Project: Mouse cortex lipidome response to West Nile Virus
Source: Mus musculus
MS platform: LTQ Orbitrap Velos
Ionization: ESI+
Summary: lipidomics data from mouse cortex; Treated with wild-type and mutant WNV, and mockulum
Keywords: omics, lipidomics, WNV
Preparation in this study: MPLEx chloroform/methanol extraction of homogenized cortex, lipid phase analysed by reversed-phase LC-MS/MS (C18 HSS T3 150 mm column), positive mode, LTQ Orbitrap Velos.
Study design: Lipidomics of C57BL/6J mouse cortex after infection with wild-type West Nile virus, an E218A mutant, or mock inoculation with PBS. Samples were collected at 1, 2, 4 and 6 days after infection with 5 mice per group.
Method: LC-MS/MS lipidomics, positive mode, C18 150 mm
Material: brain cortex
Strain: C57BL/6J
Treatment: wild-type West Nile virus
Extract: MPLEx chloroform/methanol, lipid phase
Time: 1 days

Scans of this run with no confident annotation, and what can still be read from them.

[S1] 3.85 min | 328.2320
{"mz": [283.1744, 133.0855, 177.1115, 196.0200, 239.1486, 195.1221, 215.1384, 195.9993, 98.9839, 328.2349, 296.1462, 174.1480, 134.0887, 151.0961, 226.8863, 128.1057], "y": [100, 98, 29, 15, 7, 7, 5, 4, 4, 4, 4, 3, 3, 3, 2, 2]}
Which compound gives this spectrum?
Precursor loses C2H7N to 283.1744. Assigned ions: 283.1744 C12H27O7+, 177.1115 C8H17O4+, 133.0855 C6H13O3+. Likely formula C14H30O7 ([M+NH4]+, ion C14H34NO7+). Class: Organooxygen compounds.
Possible structures for C14H30O7 [M+NH4]+ (probability): CCOCCOCCOCCOCCOCCOCCO 32%; none of these 68%

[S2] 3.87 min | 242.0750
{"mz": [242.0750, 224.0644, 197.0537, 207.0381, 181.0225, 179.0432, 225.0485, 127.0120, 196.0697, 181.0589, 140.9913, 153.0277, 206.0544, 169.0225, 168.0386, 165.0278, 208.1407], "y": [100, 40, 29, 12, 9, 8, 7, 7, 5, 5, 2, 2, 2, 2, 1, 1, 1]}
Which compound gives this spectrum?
Precursor loses NH3 to 225.0485, H2O to 224.0644, H2O + NH3 to 207.0381, CH3NO to 197.0537. No formula scored well. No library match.

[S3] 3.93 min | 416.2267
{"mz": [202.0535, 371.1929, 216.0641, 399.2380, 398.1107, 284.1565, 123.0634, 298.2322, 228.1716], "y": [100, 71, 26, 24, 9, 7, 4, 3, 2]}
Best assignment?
The ion is C20H34NO8+. A better scan would help confirm this. Much of the strong signal is not assigned to this ion.

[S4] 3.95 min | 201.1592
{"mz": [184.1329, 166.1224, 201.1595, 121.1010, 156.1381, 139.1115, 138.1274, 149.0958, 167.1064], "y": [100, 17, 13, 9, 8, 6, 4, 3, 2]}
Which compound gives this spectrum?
Precursor loses NH3 to 184.1329, H2O + NH3 to 166.1224. Fragment formulas: 184.1329 C10H18NO2+, 166.1224 C10H16NO+, 156.1381 C9H18NO+, 139.1115 C9H15O+, 121.1010 C9H13+. [M+H]+ of C10H20N2O2; a weak lead is decanediamide, NC(=O)CCCCCCCCC(N)=O or something close to it. Class: Fatty Acyls.
Possible structures for C10H20N2O2 [M+H]+ (probability): decanediamide, NC(=O)CCCCCCCCC(N)=O 37%; 2-methylnonanediamide, CC(CCCCCCC(N)=O)C(N)=O 3%; none of these 60%

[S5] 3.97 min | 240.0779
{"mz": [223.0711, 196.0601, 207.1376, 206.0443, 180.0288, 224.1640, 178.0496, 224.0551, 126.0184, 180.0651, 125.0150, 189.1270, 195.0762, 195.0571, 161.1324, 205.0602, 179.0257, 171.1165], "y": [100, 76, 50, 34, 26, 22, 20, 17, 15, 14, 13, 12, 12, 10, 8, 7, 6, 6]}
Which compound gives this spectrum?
The ion is C12H15ClNO2+. A better scan would help confirm this. Much of the strong signal is not assigned to this ion.

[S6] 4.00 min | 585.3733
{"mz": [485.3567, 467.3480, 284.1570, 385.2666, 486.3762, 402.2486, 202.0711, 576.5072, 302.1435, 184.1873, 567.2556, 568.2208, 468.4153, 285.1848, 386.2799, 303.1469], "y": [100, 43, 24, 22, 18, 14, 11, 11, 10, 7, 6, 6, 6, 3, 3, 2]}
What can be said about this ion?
Ion formula probably C30H53N2O9+. A better scan would help confirm this.

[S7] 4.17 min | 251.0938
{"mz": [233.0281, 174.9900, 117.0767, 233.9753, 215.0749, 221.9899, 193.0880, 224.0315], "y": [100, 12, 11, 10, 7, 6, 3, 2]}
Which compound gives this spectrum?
The ion is C13H16ClN2O+. A better scan would help confirm this. Much of the strong signal is not assigned to this ion.

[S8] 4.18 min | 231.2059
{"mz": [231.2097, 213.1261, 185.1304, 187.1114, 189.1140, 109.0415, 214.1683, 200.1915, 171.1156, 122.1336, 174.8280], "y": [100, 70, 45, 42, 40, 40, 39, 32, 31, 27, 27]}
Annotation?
The ion is C12H27N2O2+. A better scan would help confirm this.

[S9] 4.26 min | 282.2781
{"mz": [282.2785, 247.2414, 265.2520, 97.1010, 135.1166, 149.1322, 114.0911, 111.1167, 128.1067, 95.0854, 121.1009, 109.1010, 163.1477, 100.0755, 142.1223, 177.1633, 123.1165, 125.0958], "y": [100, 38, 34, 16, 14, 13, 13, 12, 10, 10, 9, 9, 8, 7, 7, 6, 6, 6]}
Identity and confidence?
Precursor loses NH3 to 265.2520, H2O + NH3 to 247.2414. Main product ions: 265.2520 C18H33O+, 247.2414 C18H31+. Tentatively the lipid FA 18:1 amide (C18H35NO, [M+H]+).

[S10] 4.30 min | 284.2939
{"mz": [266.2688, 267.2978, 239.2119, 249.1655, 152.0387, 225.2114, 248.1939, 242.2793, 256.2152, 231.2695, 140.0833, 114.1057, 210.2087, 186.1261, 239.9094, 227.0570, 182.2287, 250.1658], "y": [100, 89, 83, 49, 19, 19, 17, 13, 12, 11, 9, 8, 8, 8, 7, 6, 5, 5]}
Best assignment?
Ion formula probably C18H38NO+.

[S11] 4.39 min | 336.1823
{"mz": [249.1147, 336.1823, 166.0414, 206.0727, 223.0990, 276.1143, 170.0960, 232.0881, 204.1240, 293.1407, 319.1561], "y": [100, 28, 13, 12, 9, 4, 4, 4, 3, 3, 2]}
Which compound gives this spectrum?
Likely formula C18H26ClN3O ([M+H]+, ion C18H27ClN3O+).

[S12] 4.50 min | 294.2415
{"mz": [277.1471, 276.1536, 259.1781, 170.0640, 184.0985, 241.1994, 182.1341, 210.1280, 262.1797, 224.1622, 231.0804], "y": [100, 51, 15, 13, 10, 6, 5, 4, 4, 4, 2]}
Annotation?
The ion is C18H32NO2+. A better scan would help confirm this. Much of the strong signal is not assigned to this ion.

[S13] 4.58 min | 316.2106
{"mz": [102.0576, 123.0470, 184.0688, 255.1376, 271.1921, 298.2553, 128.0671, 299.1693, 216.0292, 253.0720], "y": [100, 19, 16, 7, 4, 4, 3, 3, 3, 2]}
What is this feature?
Ion formula probably C16H30NO5+. Much of the strong signal is not assigned to this ion.

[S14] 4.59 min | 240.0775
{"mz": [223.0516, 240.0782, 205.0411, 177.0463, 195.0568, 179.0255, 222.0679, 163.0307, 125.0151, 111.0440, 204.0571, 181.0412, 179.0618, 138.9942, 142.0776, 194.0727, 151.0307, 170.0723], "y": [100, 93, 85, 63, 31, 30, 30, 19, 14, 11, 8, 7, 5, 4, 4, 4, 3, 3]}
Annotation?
Precursor loses NH3 to 223.0516, H2O to 222.0679, H2O + NH3 to 205.0411, CH3NO to 195.0568. [M+H]+ of C12H14ClNO2, probably Hydroxynorketamine, NC1(c2ccccc2Cl)CCCC(O)C1=O. Class: Benzene and substituted derivatives.
Possible structures for C12H14ClNO2 [M+H]+ (probability): Hydroxynorketamine, NC1(c2ccccc2Cl)CCCC(O)C1=O 72%; 2-amino-2-(2-chlorophenyl)-5-hydroxycyclohexan-1-one, NC1(c2ccccc2Cl)CCC(O)CC1=O 5%; none of these 23%

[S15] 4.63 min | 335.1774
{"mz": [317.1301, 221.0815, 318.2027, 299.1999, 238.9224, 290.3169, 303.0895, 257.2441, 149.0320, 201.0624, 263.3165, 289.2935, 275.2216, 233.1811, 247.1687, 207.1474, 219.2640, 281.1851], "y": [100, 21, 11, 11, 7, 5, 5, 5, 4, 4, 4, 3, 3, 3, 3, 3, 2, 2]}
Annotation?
The ion is C18H27N2O2S+. A better scan would help confirm this. Much of the strong signal is not assigned to this ion.

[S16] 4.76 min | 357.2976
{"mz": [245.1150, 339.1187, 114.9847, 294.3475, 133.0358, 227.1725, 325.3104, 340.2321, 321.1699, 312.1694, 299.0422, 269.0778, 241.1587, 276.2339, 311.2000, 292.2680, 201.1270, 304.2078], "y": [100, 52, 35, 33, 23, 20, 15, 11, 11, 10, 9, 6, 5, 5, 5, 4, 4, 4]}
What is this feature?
Ion formula probably C21H41O4+. Much of the strong signal is not assigned to this ion.

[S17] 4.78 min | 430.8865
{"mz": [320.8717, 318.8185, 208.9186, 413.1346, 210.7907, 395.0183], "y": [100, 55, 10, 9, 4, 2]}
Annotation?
Likely inorganic or metal-containing ion. A better scan would help confirm this.

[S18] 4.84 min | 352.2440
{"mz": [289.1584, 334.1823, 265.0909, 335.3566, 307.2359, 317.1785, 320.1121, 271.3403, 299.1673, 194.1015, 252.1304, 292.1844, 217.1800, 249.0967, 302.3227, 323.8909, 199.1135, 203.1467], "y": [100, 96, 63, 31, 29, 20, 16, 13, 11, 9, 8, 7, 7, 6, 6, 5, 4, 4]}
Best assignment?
The ion is C18H35NNaO4+. This ion alone may not settle the call.

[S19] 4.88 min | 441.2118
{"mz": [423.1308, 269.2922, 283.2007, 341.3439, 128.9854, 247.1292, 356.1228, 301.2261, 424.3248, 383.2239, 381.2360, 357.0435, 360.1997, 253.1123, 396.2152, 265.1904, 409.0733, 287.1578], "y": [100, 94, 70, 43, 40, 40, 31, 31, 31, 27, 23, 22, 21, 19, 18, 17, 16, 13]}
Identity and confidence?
Ion formula probably C23H29N4O5+. A better scan would help confirm this. Much of the strong signal is not assigned to this ion.

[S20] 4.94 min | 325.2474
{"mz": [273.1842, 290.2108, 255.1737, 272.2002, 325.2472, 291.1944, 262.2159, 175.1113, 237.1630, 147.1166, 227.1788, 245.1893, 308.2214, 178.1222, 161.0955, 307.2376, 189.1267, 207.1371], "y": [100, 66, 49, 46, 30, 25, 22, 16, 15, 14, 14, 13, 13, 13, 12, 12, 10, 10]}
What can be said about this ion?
Precursor loses NH3 to 308.2214, H2O to 307.2376, H2O + NH3 to 290.2108. Tentative formulas, best first: C18H33N2O3+ (score 0.84, explains 68%). Top candidate: [M+H]+ of C18H32N2O3. If C18H33N2O3+: fragment formulas: 290.2108 C18H28NO2+, 272.2002 C18H26NO+, 262.2159 C17H28NO+, 227.1788 C17H23+, 175.1113 C12H15O+, 147.1166 C11H15+. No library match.

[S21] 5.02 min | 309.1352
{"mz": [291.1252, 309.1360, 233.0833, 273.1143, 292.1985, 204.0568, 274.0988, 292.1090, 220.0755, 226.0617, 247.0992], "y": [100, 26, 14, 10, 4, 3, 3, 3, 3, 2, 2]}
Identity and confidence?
Precursor loses H2O to 291.1252. Assigned ions: 291.1252 C16H20ClN2O+, 273.1143 C16H18ClN2+, 233.0833 C13H14ClN2+. Likely formula C16H21ClN2O2 ([M+H]+, ion C16H22ClN2O2+).

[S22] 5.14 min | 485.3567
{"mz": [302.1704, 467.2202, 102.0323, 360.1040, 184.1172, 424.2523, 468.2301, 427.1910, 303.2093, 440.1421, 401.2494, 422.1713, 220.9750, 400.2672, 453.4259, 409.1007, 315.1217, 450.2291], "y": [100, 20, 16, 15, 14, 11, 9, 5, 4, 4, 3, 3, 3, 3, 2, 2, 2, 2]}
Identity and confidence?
[M+H]+ of C26H48N2O6; best candidate, uncertain: CC1(C)CC(OC(=O)CCC(=O)OC2CC(C)(C)N(CCO)C(C)(C)C2)CC(C)(C)N1CCO. A better scan would help confirm this.
Possible structures for C26H48N2O6 [M+H]+ (probability): CC1(C)CC(OC(=O)CCC(=O)OC2CC(C)(C)N(CCO)C(C)(C)C2)CC(C)(C)N1CCO 67%; CCON1C(C)(C)CC(OC(=O)CCC(=O)OC2CC(C)(C)N(OCC)C(C)(C)C2)CC1(C)C 4%; none of these 29%

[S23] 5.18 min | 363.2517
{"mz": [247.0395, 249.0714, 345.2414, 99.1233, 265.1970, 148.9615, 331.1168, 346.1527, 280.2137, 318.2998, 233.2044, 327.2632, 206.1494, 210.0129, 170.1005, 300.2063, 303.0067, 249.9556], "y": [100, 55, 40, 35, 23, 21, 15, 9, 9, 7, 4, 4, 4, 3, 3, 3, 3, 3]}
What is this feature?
Precursor loses H2O to 345.2414. Ion formula probably C22H35O4+. Much of the strong signal is not assigned to this ion.

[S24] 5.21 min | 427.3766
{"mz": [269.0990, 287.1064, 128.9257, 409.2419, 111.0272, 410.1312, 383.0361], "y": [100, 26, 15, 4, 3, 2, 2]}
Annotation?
The ion is C26H51O4+. A better scan would help confirm this. Much of the strong signal is not assigned to this ion.

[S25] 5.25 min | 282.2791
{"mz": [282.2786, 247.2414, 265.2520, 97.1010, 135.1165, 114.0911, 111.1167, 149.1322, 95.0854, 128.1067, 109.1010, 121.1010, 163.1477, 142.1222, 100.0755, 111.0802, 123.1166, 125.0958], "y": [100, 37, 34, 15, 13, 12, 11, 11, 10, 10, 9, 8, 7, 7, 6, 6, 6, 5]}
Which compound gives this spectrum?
Fragments: 265.2520 C18H33O+, 247.2414 C18H31+, 97.1010 C7H13+. Tentatively the lipid FA 18:1 amide (C18H35NO, [M+H]+).
